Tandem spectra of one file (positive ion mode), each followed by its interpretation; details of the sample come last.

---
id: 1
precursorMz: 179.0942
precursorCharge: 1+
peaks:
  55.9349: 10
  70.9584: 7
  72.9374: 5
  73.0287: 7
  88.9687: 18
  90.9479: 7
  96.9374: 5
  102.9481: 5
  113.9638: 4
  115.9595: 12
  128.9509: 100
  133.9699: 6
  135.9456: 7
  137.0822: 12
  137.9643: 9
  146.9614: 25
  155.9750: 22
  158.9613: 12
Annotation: Likely inorganic or metal-containing ion. Retention 34 s.

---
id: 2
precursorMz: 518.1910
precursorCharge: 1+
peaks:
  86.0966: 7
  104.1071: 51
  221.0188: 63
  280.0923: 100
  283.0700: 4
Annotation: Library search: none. No formula scored well. Retention 39 s.

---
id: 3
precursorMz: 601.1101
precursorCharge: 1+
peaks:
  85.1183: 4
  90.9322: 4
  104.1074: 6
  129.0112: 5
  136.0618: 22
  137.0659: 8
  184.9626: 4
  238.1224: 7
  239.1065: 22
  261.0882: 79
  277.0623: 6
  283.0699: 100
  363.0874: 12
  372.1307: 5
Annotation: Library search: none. No formula scored well. Retention 40 s.

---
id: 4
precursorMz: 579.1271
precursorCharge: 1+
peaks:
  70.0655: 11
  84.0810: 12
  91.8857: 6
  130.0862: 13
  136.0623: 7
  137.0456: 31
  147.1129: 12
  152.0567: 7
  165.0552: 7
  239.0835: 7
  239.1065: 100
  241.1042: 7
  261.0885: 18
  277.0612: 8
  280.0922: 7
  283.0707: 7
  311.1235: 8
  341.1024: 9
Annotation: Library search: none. No formula scored well. Retention 41 s.

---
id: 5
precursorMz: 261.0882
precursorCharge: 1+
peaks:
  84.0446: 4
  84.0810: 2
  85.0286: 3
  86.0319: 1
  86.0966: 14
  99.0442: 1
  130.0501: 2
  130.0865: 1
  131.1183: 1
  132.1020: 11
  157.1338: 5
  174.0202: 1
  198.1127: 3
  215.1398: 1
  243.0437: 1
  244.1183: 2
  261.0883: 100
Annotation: [M+Na]+ of C8H18N2O4S; a weak lead is 4-(2-Hydroxyethyl)-1-piperazineethanesulfonic acid, O=S(=O)(O)CCN1CCN(CCO)CC1 or something close to it. Retention 41 s.
Peaks:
m/z 261.0883 precursor
m/z 174.0202 C4H9NNaO3S+ (C4H9NO lost)
m/z 157.1338 C8H17N2O+
m/z 132.1020 C6H14NO2+
m/z 131.1183 C6H15N2O+
m/z 130.0865 C6H12NO2+
m/z 130.0501 C5H8NO3+
m/z 99.0442 C5H7O2+
m/z 86.0966 C5H12N+
m/z 85.0286 C4H5O2+
m/z 84.0810 C5H10N+
m/z 84.0446 C4H6NO+
Candidates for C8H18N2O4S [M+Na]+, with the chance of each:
4-(2-Hydroxyethyl)-1-piperazineethanesulfonic acid, O=S(=O)(O)CCN1CCN(CCO)CC1 36%
none of these 64%

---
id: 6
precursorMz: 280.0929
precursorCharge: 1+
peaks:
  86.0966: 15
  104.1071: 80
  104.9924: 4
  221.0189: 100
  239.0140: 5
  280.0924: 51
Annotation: [M+Na]+ of C8H20NO6P, probably Glycero-3-phosphocholine, C[N+](C)(C)CCOP(=O)([O-])OCC(O)CO. Class: Glycerophospholipids. Retention 43 s.
Peaks:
m/z 280.0924 precursor
m/z 221.0189 C5H11NaO6P+ from *CCOP(=O)([O-])OCC(O)CO
m/z 104.1071 C5H14NO+ choline
m/z 86.0966 C5H12N+
Candidates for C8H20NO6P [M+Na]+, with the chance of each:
Glycero-3-phosphocholine, C[N+](C)(C)CCOP(=O)([O-])OCC(O)CO 83%
none of these 17%

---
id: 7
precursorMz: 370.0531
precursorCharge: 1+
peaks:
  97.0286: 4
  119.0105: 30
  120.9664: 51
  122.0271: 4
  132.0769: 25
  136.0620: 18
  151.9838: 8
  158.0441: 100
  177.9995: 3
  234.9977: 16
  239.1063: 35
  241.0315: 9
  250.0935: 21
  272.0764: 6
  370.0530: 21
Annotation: Likely adenosine 5'-monophosphate, Nc1ncnc2c1ncn2C1OC(COP(=O)(O)O)C(O)C1O or a close isomer (C10H14N5O7P, [M+Na]+). Class: Purine nucleotides. Retention 48 s.
Peaks:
m/z 370.0530 precursor
m/z 272.0764 C10H11N5NaO3+ (H3PO4 lost)
m/z 234.9977 C5H9NaO7P+
m/z 136.0620 C5H6N5+
m/z 132.0769 C4H10N3O2+
m/z 119.0105 C5H4NaO2+
m/z 97.0286 C5H5O2+
Candidates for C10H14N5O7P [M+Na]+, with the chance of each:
adenosine 5'-monophosphate, Nc1ncnc2c1ncn2C1OC(COP(=O)(O)O)C(O)C1O 50%
Alpha-adenosine monophosphate, Nc1ncnc2ncn(C3OC(COP(=O)(O)O)C(O)C3O)c12 5%
3'-AMP, Nc1ncnc2c1ncn2C1OC(CO)C(OP(=O)(O)O)C1O 3%
none of these 42%

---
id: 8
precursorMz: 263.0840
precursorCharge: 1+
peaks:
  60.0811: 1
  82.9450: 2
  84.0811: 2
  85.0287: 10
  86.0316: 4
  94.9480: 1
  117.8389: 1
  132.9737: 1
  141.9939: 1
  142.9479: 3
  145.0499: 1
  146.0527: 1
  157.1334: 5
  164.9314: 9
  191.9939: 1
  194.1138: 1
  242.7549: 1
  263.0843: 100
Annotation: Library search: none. No formula scored well. Retention 53 s.

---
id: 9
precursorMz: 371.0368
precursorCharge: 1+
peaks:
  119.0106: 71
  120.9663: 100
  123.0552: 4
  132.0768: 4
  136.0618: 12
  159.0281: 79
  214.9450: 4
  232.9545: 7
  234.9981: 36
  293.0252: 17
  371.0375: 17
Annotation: [M+Na]+ of C10H13N4O8P, probably Inosine-5'-monophosphate, O=c1nc[nH]c2c1ncn2C1OC(COP(=O)(O)O)C(O)C1O. Class: Purine nucleotides. Retention 57 s.
Peaks:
m/z 371.0375 precursor
m/z 123.0552 C6H7N2O+
m/z 119.0106 C5H4NaO2+
Candidates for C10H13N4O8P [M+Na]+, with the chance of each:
Inosine-5'-monophosphate, O=c1nc[nH]c2c1ncn2C1OC(COP(=O)(O)O)C(O)C1O 72%
none of these 28%

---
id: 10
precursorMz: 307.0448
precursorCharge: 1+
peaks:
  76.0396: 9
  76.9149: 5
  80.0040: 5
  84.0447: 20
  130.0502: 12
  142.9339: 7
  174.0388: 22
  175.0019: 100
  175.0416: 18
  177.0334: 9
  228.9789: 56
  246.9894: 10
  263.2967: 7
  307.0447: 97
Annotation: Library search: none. No formula scored well. Neutral losses: C5H8O4 to 175.0019. Retention 60 s.

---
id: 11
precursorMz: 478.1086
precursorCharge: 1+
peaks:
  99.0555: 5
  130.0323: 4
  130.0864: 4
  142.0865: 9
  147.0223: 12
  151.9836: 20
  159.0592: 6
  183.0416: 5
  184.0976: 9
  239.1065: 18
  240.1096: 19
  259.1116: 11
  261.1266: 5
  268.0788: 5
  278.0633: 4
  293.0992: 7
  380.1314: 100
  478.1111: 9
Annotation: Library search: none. No formula scored well. Neutral losses: H3PO4 to 380.1314. Retention 67 s.

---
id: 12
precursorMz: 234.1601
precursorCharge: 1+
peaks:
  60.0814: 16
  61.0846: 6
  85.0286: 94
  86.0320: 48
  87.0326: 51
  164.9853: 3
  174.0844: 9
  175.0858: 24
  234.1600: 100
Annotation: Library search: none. No formula scored well. Neutral losses: C3H9N to 175.0858. Retention 68 s.

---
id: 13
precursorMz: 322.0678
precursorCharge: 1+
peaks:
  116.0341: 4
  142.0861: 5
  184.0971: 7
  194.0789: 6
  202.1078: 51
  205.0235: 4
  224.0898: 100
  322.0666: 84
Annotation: [M+Na]+ of C9H18NO8P, probably Phosphopantothenic acid, CC(C)(COP(=O)(O)O)C(O)C(=O)NCCC(=O)O. Class: Carboxylic acids and derivatives. Retention 69 s.
Peaks:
m/z 322.0666 precursor
m/z 224.0898 C9H15NNaO4+ (H3PO4 lost)
m/z 194.0789 C8H13NNaO3+
m/z 142.0861 C7H12NO2+
m/z 116.0341 C4H6NO3+ from *C(=O)NCCC(=O)O
Candidates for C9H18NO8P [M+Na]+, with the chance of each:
Phosphopantothenic acid, CC(C)(COP(=O)(O)O)C(O)C(=O)NCCC(=O)O 79%
CC(C)(CO)C(O)C(=O)NCCC(=O)OP(=O)(O)O 3%
none of these 18%

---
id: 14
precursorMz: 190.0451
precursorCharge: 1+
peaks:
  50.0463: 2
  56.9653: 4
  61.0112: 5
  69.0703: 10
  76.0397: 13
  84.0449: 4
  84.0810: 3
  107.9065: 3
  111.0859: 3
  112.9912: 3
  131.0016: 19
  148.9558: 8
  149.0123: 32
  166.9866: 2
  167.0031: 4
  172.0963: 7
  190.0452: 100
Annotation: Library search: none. No formula scored well. Retention 72 s.

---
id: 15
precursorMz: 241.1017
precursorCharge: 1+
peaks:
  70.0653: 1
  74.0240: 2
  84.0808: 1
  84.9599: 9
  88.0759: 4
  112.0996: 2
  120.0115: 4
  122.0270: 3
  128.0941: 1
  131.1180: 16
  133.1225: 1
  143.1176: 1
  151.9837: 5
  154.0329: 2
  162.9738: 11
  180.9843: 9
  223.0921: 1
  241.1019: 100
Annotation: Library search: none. No formula scored well. Retention 75 s.

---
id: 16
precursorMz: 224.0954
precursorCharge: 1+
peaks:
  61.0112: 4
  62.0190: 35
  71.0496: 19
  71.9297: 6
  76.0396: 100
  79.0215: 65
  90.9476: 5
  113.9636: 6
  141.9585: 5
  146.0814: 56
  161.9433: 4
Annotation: Ion formula probably C8H18NO4S+. Retention 75 s.
Peaks:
m/z 146.0814 C6H12NO3+ (C2H6OS lost)
m/z 79.0215 C2H7OS+
m/z 76.0396 C2H6NO2+
m/z 71.0496 C4H7O+
m/z 61.0112 C2H5S+

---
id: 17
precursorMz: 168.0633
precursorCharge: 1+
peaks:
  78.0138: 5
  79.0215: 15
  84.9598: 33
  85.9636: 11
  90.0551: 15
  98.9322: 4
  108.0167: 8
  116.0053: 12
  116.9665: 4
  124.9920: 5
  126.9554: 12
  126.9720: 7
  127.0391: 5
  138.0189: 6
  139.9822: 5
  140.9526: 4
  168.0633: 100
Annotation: Ion formula C6H11NNaO3+; adduct and structure open. Another ion of the same compound would help confirm this. Retention 76 s.

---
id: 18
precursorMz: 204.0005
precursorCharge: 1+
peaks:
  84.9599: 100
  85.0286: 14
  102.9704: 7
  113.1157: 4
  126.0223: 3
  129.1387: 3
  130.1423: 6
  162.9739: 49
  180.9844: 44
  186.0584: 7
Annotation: Likely inorganic or metal-containing ion. Retention 86 s.

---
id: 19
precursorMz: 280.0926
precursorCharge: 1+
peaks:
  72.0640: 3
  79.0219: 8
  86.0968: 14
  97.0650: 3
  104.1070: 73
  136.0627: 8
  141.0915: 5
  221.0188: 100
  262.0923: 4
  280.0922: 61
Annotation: [M+Na]+ of C8H20NO6P, probably Glycero-3-phosphocholine, C[N+](C)(C)CCOP(=O)([O-])OCC(O)CO. Class: Glycerophospholipids. Retention 89 s.
Peaks:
m/z 280.0922 precursor
m/z 221.0188 C5H11NaO6P+ from *CCOP(=O)([O-])OCC(O)CO
m/z 141.0915 C8H13O2+
m/z 104.1070 C5H14NO+ choline
m/z 86.0968 C5H12N+
Candidates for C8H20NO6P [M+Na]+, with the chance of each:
Glycero-3-phosphocholine, C[N+](C)(C)CCOP(=O)([O-])OCC(O)CO 82%
none of these 18%

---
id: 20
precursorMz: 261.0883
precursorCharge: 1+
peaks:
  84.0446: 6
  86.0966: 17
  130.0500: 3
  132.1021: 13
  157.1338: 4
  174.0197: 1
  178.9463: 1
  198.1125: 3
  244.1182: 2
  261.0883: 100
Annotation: Tentatively 4-(2-Hydroxyethyl)-1-piperazineethanesulfonic acid, O=S(=O)(O)CCN1CCN(CCO)CC1 (C8H18N2O4S, [M+Na]+). Retention 98 s.
Peaks:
m/z 261.0883 precursor
m/z 174.0197 C4H9NNaO3S+ (C4H9NO lost)
m/z 157.1338 C8H17N2O+
m/z 132.1021 C6H14NO2+
m/z 130.0500 C5H8NO3+
m/z 86.0966 C5H12N+
m/z 84.0446 C4H6NO+
Candidates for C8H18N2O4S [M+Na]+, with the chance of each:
4-(2-Hydroxyethyl)-1-piperazineethanesulfonic acid, O=S(=O)(O)CCN1CCN(CCO)CC1 55%
none of these 45%

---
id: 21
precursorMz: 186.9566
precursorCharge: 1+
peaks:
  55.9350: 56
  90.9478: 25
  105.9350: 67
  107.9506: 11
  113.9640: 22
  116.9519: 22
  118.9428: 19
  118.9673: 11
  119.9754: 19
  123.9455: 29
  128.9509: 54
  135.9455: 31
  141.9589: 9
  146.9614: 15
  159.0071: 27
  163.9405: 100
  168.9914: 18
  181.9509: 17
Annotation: Likely inorganic or metal-containing ion. Retention 159 s.

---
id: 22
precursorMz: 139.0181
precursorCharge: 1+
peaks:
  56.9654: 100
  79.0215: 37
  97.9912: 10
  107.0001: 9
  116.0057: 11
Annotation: Probably not a sample metabolite as such: calcium adduct ion, CaC4H7N2O+. Retention 226 s.

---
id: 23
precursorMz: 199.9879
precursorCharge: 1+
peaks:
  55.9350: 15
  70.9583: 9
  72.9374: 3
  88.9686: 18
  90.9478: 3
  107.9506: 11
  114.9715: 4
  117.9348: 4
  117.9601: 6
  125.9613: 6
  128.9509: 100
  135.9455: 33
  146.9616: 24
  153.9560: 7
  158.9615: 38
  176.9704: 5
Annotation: Likely inorganic or metal-containing ion. Retention 251 s.

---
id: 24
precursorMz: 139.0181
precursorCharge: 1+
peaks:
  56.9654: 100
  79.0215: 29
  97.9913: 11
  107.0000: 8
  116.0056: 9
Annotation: Probably not a sample metabolite as such: calcium adduct ion, CaC4H7N2O+. Retention 257 s.

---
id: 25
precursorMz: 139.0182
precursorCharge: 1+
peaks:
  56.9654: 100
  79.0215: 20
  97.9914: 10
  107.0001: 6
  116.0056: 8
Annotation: Probably not a sample metabolite as such: calcium adduct ion, CaC4H7N2O+. Retention 277 s.

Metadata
Organism: Mus musculus
Instrument: Q Exactive
Study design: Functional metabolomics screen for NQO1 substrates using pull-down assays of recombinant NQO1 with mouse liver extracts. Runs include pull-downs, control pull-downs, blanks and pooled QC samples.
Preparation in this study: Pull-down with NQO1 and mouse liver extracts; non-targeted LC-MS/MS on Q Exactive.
Sample metadata: material: liver extract
Title: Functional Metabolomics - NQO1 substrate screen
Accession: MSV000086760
